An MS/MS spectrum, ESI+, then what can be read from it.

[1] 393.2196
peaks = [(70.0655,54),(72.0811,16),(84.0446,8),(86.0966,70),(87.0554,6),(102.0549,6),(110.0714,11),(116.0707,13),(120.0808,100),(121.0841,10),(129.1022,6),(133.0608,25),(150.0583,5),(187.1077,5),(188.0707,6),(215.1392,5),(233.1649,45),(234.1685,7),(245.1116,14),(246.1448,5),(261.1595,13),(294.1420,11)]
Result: Low-mass fragments fit 116.0707 C5H10NO2+, 102.0549 C4H8NO2+, 87.0554 C3H7N2O+, 86.0966 C5H12N+, 84.0446 C4H6NO+, 72.0811 C4H10N+, 70.0655 C4H8N+. Often a marker: 86.0966 (leucine or isoleucine immonium), 70.0655 (proline immonium); isomers are possible. Ranked ion formulas (unconfirmed): C21H33N2O3S+, score 0.21. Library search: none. Elutes at 1.7 min.

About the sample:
Sample origin: Mus musculus
MS platform: Q Exactive
Strain: C57BL/6N
Material: feces
Method: C18 UHPLC, Q Exactive, positive mode
Data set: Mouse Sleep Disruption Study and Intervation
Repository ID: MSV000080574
